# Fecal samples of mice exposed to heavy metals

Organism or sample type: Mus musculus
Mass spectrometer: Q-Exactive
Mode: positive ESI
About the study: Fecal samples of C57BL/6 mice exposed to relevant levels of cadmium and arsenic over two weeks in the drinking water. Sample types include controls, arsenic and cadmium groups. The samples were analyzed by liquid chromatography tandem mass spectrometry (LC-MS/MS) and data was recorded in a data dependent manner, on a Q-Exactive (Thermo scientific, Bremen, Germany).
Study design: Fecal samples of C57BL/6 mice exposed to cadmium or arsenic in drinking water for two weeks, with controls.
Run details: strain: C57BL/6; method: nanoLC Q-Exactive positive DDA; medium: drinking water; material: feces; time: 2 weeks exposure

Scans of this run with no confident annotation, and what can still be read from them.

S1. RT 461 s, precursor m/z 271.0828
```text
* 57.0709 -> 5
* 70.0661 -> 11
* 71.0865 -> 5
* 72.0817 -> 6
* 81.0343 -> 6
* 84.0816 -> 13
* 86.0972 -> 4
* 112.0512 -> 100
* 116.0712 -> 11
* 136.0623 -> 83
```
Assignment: By mass alone: 112.0512 C4H6N3O+, 84.0816 C5H10N+, 70.0661 C4H8N+.

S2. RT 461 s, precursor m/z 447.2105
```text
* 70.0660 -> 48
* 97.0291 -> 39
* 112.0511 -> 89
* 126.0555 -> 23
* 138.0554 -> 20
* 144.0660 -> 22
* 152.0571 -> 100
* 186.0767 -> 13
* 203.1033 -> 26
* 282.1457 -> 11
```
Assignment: By mass alone: 112.0511 C4H6N3O+, 97.0291 C5H5O2+, 70.0660 C4H8N+.

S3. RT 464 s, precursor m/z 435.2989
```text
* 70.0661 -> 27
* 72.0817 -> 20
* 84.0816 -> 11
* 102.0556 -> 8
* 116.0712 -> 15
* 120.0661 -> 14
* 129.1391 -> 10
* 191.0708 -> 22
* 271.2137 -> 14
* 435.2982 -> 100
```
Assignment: Candidate ion formulas, none certain: C23H39N4O4+ (100% of fragment height). If right, neutral C23H38N4O4, [M+H]+. If C23H39N4O4+: fragment formulas: 191.0708 C11H11O3+, 116.0712 C5H10NO2+, 72.0817 C4H10N+, 70.0661 C4H8N+.

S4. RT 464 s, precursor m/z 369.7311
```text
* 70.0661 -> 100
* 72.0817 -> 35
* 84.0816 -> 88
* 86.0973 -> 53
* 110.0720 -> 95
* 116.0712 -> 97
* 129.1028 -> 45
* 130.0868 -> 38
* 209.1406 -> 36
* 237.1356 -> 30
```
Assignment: By mass alone: 116.0712 C5H10NO2+, 110.0720 C5H8N3+, 70.0661 C4H8N+.

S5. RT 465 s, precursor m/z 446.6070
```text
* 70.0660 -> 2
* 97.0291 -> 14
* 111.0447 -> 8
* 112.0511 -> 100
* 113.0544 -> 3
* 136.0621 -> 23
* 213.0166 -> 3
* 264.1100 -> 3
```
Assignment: By mass alone: 112.0511 C4H6N3O+, 111.0447 C6H7O2+, 97.0291 C5H5O2+.

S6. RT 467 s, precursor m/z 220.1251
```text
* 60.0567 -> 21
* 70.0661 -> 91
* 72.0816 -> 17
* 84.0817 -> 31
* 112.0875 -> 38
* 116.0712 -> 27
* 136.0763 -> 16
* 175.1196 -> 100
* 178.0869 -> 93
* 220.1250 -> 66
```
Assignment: By mass alone: 112.0875 C5H10N3+.

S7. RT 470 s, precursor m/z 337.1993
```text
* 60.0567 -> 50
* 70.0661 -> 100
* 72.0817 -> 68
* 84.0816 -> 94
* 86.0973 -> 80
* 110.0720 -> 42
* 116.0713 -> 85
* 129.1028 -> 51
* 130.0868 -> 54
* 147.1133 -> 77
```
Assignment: Candidate ion formulas, none certain: C15H25N6O3+ (96% of fragment height). If right, neutral C15H24N6O3, [M+H]+. By mass alone: 116.0713 C5H10NO2+, 84.0816 C5H10N+, 70.0661 C4H8N+.

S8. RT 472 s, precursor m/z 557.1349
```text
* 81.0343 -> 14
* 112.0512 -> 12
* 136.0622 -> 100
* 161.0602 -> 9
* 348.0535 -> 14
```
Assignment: Assigned ions: 136.0622 C5H6N5+, 112.0512 C4H6N3O+, 81.0343 C5H5O+. Tentatively Nc1ccn(C2CC(OP(O)(=S)OCC3OC(n4cnc5c(N)ncnc54)CC3O)C(CO)O2)c(=O)n1 or a related isomer (C19H25N8O8PS, [M+H]+). (p = 0.51).
Candidates for C19H25N8O8PS [M+H]+, with the chance of each: Nc1ccn(C2CC(OP(O)(=S)OCC3OC(n4cnc5c(N)ncnc54)CC3O)C(CO)O2)c(=O)n1, p=0.22 | Nc1ccn(C2CC(OP(O)(=S)OC3CC(n4cnc5c(N)ncnc54)OC3CO)C(CO)O2)c(=O)n1, p=0.04 | not listed, p=0.74

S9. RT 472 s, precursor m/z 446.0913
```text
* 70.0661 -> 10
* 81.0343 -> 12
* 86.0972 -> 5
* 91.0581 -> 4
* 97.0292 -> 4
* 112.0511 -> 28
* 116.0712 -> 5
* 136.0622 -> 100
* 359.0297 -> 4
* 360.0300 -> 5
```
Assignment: By mass alone: 112.0511 C4H6N3O+, 81.0343 C5H5O+, 70.0661 C4H8N+.

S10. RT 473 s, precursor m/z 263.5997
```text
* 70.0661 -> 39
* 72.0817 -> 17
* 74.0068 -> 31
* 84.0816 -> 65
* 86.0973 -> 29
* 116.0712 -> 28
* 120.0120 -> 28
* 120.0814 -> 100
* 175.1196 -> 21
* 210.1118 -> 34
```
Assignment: Unassigned.

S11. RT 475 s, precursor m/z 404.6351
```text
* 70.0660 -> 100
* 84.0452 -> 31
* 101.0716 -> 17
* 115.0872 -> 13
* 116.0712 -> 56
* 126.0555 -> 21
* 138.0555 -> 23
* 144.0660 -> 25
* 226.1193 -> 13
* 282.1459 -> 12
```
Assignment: By mass alone: 116.0712 C5H10NO2+, 84.0452 C4H6NO+, 70.0660 C4H8N+.

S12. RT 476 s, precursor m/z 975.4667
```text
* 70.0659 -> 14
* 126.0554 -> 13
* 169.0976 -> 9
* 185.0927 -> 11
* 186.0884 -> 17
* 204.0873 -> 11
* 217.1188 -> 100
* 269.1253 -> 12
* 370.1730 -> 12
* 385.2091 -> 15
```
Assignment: By mass alone: 70.0659 C4H8N+.

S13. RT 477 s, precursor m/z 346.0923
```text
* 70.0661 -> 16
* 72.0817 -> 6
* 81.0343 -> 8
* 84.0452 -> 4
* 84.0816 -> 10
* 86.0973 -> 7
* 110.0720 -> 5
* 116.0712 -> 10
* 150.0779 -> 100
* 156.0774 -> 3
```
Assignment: By mass alone: 116.0712 C5H10NO2+, 84.0816 C5H10N+, 70.0661 C4H8N+.

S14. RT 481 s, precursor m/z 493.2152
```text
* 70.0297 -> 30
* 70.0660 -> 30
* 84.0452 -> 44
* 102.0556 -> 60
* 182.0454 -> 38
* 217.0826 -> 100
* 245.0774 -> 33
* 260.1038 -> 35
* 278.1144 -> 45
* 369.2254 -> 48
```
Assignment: By mass alone: 102.0556 C4H8NO2+, 84.0452 C4H6NO+, 70.0660 C4H8N+.

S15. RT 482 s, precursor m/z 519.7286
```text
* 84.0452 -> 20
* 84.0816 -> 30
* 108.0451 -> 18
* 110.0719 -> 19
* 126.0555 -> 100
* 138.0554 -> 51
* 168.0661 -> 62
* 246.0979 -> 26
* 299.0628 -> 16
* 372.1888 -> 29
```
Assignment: By mass alone: 110.0719 C5H8N3+, 84.0816 C5H10N+, 84.0452 C4H6NO+.

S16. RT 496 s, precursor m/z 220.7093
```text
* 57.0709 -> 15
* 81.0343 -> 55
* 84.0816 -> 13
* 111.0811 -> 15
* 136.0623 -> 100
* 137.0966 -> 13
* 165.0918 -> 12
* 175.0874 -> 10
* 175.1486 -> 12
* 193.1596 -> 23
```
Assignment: No annotation.

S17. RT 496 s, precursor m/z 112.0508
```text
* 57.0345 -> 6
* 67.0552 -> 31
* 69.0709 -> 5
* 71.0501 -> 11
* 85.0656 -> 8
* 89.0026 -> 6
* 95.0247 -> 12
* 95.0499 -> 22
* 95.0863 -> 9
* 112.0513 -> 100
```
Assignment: C4H6N3O+; most likely C4H5N3O as [M+H]+. No structure assigned.

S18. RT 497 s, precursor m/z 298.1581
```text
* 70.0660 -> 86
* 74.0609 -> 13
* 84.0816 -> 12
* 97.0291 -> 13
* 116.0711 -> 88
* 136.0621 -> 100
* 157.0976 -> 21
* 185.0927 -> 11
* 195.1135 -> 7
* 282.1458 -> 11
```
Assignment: By mass alone: 116.0711 C5H10NO2+, 97.0291 C5H5O2+, 70.0660 C4H8N+.

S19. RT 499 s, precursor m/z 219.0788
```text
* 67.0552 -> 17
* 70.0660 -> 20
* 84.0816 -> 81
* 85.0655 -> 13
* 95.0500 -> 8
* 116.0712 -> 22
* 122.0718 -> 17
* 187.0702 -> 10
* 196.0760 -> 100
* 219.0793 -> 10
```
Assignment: By mass alone: 116.0712 C5H10NO2+, 84.0816 C5H10N+, 70.0660 C4H8N+.

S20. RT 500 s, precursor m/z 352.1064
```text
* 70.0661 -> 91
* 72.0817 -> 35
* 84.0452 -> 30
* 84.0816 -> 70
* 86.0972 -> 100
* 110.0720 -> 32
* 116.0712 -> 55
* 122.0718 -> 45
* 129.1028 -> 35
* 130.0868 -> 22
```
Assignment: By mass alone: 86.0972 C5H12N+, 84.0816 C5H10N+, 70.0661 C4H8N+.

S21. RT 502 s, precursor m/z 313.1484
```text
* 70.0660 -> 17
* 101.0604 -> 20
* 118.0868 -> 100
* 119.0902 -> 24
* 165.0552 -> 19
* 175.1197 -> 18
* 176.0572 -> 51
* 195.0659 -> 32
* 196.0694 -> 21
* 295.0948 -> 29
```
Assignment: By mass alone: 118.0868 C5H12NO2+, 101.0604 C5H9O2+, 70.0660 C4H8N+.

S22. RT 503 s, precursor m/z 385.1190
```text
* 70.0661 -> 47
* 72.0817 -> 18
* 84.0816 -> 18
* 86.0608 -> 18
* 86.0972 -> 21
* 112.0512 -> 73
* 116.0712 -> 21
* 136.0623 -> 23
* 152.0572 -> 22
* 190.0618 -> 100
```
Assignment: By mass alone: 112.0512 C4H6N3O+, 86.0972 C5H12N+, 70.0661 C4H8N+.

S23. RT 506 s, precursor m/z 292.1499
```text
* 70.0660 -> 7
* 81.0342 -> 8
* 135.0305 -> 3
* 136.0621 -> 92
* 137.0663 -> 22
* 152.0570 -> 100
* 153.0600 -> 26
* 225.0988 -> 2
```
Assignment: By mass alone: 81.0342 C5H5O+, 70.0660 C4H8N+.

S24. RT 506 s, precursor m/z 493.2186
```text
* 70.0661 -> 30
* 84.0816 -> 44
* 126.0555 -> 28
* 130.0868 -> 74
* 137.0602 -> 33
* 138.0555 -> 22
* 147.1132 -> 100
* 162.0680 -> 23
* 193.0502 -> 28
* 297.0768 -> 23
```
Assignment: Candidate ion formulas, none certain: C24H33N2O9+ (91% of fragment height). By mass alone: 147.1132 C6H15N2O2+, 84.0816 C5H10N+, 70.0661 C4H8N+.

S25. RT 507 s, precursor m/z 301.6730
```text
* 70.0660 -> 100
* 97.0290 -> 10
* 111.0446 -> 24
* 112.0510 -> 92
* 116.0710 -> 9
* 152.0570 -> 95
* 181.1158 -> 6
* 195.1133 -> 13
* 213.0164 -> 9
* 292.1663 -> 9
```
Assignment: By mass alone: 97.0290 C5H5O2+, 70.0660 C4H8N+.

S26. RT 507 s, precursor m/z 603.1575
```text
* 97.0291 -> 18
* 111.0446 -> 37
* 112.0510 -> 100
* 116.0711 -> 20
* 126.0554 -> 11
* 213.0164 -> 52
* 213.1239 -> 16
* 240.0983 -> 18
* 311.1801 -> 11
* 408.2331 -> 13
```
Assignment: By mass alone: 116.0711 C5H10NO2+, 112.0510 C4H6N3O+, 111.0446 C6H7O2+.

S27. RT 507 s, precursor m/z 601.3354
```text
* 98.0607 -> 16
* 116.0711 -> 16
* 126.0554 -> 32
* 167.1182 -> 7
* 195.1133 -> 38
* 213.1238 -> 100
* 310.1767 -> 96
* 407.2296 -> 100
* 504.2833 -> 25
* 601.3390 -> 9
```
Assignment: [M+H]+ of C30H44N6O7; probably O=C(O)C1CCCN1C(=O)C1CCCN1C(=O)C1CCCN1C(=O)C1CCCN1C(=O)C1CCCN1C(=O)C1CCCN1 or a near isomer. (p = 0.74).
Candidates for C30H44N6O7 [M+H]+, with the chance of each: O=C(O)C1CCCN1C(=O)C1CCCN1C(=O)C1CCCN1C(=O)C1CCCN1C(=O)C1CCCN1C(=O)C1CCCN1, p=0.74 | not listed, p=0.26

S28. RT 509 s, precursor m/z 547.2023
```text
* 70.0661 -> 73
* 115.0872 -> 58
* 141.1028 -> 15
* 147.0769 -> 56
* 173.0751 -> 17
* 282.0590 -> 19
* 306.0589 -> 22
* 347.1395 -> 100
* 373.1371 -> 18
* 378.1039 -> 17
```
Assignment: By mass alone: 147.0769 C5H11N2O3+, 115.0872 C5H11N2O+, 70.0661 C4H8N+.

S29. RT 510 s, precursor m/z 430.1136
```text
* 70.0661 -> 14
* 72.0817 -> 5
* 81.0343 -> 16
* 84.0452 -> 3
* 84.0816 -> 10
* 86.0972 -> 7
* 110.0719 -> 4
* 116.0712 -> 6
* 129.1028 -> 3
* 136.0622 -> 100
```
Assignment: Tentative composition C15H21N5O8P+. (p = 0.70)

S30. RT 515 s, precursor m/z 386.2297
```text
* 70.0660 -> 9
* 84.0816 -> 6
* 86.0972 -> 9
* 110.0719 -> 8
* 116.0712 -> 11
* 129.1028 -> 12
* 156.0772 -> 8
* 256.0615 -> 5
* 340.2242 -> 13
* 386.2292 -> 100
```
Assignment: Tentative composition C18H32N3O6+. Another ion of the same compound would help confirm this. (p = 0.74)

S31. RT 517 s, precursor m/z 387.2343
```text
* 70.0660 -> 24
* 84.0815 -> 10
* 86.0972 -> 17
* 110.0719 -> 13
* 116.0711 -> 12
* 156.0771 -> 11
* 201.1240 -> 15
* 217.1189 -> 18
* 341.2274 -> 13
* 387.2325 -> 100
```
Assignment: By mass alone: 110.0719 C5H8N3+, 86.0972 C5H12N+, 70.0660 C4H8N+.

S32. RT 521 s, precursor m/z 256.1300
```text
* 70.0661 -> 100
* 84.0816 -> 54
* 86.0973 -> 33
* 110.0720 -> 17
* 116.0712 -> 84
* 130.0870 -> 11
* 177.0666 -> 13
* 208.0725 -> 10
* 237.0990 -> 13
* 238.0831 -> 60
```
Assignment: Fragments: 116.0712 C5H10NO2+, 84.0816 C5H10N+, 70.0661 C4H8N+. Tentative composition C11H18N3O4+. May be an in-source fragment. (p = 0.78)

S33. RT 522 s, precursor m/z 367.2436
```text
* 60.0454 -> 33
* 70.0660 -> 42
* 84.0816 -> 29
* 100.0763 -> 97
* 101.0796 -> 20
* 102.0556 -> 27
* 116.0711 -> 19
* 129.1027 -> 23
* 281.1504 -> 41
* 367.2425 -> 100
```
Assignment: Tentative composition C19H32N3O4+. The selected precursor is its M+1 isotope peak. (p = 0.73)

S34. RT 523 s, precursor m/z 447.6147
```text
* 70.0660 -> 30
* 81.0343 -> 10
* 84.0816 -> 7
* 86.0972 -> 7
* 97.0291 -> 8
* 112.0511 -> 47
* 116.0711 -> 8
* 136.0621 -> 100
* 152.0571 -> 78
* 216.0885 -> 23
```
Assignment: By mass alone: 112.0511 C4H6N3O+, 81.0343 C5H5O+, 70.0660 C4H8N+.
